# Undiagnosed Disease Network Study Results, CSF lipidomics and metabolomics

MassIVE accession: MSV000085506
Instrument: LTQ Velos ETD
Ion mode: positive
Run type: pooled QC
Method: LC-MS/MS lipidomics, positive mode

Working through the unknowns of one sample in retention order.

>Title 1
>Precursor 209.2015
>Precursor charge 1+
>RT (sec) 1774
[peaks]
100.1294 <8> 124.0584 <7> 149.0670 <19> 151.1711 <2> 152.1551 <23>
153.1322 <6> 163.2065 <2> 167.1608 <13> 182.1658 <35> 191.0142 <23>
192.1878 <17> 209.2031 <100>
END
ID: Best ion formula, uncertain: C13H25N2+. A better scan would help confirm this.

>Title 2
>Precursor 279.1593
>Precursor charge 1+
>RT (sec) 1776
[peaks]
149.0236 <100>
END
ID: Ion C16H23O4+, likely [M+H]+ of C16H22O4; structure open.
Peak formulas, by exact mass: 149.0236 = C8H5O3+
Possible structures for C16H22O4 [M+H]+ (probability): Dibutyl phthalate, CCCCOC(=O)c1ccccc1C(=O)OCCCC 30%; Diisobutyl phthalate, CC(C)COC(=O)c1ccccc1C(=O)OCC(C)C 5%; Octyl hydrogen phthalate, CCCCCCCCOC(=O)c1ccccc1C(=O)O 5%; none of these 60%

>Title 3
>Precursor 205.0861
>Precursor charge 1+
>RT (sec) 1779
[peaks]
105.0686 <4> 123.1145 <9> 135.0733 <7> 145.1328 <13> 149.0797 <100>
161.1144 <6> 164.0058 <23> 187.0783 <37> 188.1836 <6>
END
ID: Ion formula C12H13O3+; adduct and structure open. A better scan would help confirm this. Much of the strong signal is not assigned to this ion.

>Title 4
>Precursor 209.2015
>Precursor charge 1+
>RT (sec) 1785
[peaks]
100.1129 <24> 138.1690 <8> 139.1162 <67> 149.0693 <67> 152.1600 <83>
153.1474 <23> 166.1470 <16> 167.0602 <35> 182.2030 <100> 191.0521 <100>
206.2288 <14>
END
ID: Ion formula C13H25N2+; adduct and structure open. A better scan would help confirm this.

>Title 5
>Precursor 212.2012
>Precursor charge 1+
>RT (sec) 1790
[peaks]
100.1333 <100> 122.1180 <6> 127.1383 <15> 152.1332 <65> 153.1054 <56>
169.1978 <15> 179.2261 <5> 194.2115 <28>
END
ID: Best ion formula, uncertain: C13H26NO+.

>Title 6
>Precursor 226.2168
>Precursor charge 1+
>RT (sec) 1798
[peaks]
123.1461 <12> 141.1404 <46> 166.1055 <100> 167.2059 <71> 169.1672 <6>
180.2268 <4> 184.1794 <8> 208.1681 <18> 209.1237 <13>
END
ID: Best ion formula, uncertain: C14H28NO+. A better scan would help confirm this.

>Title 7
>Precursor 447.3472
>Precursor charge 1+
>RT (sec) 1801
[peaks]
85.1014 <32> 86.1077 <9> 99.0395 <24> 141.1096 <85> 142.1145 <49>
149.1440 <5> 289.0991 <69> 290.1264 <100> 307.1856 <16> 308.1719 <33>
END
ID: Best ion formula, uncertain: C28H47O4+. Much of the strong signal is not assigned to this ion.

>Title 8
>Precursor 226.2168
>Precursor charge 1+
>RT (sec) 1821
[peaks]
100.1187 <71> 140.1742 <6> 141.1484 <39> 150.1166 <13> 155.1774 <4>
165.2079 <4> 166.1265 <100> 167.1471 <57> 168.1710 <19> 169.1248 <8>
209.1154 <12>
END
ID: Best ion formula, uncertain: C14H28NO+. A better scan would help confirm this.

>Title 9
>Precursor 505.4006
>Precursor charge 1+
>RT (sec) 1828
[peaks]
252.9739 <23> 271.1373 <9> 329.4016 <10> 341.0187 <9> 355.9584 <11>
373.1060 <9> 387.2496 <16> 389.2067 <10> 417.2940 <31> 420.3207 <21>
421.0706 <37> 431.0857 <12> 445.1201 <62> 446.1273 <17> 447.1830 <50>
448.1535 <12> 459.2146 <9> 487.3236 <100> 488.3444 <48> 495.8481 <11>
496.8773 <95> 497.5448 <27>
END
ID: Best ion formula, uncertain: C30H53N2O4+. A better scan would help confirm this.

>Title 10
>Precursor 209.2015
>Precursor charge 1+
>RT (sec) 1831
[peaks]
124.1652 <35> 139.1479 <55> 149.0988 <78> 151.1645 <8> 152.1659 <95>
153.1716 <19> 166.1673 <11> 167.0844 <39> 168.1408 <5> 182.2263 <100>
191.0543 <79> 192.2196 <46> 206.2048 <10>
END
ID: Likely siloxane background ion. A better scan would help confirm this.

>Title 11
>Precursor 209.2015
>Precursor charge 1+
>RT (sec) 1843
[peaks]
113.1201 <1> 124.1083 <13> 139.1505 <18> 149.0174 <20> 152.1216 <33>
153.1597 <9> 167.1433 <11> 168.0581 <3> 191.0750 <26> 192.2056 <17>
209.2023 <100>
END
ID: Likely siloxane background ion. A better scan would help confirm this.

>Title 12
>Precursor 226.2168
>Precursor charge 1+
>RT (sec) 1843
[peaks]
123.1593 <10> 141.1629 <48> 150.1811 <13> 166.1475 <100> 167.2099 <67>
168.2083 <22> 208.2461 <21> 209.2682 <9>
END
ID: Best ion formula, uncertain: C14H28NO+. A better scan would help confirm this.

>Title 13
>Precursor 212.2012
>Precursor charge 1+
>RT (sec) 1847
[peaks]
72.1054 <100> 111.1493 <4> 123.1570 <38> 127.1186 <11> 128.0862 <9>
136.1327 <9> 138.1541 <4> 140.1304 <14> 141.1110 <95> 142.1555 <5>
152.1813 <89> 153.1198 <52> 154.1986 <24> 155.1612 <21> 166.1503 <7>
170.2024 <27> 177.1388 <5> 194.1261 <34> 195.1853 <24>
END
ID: Best ion formula, uncertain: C13H26NO+. A better scan would help confirm this.

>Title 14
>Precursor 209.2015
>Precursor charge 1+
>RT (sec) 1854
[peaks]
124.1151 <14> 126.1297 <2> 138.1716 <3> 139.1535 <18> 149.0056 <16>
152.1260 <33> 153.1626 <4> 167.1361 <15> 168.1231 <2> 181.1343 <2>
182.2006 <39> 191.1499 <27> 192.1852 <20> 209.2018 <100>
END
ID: Likely siloxane background ion. A better scan would help confirm this.

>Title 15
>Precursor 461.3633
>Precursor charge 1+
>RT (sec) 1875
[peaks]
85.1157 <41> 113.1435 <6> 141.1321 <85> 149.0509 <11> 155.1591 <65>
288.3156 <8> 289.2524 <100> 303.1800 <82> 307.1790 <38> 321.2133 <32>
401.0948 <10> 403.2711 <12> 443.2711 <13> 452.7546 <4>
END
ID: Best ion formula, uncertain: C29H49O4+. Much of the strong signal is not assigned to this ion.

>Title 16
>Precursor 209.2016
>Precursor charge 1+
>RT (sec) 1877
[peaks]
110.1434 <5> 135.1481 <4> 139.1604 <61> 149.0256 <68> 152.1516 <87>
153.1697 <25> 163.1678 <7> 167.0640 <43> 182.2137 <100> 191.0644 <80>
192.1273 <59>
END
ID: Likely siloxane background ion. A better scan would help confirm this.

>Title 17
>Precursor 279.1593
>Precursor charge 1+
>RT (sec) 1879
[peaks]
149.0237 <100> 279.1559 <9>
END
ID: Ion C16H23O4+, likely [M+H]+ of C16H22O4; structure open.
Peak formulas, by exact mass: 149.0237 = C8H5O3+
Possible structures for C16H22O4 [M+H]+ (probability): Dibutyl phthalate, CCCCOC(=O)c1ccccc1C(=O)OCCCC 35%; Diisobutyl phthalate, CC(C)COC(=O)c1ccccc1C(=O)OCC(C)C 8%; Octyl hydrogen phthalate, CCCCCCCCOC(=O)c1ccccc1C(=O)O 7%; none of these 50%

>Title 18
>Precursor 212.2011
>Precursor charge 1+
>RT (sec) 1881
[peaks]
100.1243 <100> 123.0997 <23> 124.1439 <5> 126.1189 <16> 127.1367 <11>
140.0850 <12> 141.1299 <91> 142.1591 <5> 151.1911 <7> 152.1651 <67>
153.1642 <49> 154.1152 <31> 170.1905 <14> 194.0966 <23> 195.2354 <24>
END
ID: Best ion formula, uncertain: C13H26NO+.

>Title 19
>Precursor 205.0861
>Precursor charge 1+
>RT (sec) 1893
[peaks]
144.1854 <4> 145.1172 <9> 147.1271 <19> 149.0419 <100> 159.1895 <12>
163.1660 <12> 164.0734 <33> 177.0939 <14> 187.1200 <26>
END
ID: Ion formula C12H13O3+; adduct and structure open. A better scan would help confirm this. Much of the strong signal is not assigned to this ion.

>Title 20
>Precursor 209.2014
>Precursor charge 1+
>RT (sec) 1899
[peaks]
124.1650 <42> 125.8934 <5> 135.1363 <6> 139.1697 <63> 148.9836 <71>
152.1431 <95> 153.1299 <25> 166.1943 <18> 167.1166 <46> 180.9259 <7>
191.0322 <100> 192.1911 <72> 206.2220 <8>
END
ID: Best ion formula, uncertain: C13H25N2+. A better scan would help confirm this.

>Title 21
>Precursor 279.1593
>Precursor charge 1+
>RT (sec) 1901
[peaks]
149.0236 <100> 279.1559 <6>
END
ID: Ion C16H23O4+, likely [M+H]+ of C16H22O4; structure open. Class: Benzene and substituted derivatives.
Peak formulas, by exact mass: 149.0236 = C8H5O3+
Possible structures for C16H22O4 [M+H]+ (probability): Dibutyl phthalate, CCCCOC(=O)c1ccccc1C(=O)OCCCC 30%; Diisobutyl phthalate, CC(C)COC(=O)c1ccccc1C(=O)OCC(C)C 5%; Octyl hydrogen phthalate, CCCCCCCCOC(=O)c1ccccc1C(=O)O 5%; none of these 60%

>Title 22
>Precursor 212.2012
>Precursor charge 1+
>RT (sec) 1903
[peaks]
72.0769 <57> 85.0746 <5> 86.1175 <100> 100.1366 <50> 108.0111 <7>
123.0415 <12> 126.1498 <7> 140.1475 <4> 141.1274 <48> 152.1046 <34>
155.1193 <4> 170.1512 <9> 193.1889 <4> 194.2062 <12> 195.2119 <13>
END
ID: Best ion formula, uncertain: C13H26NO+. Much of the strong signal is not assigned to this ion.
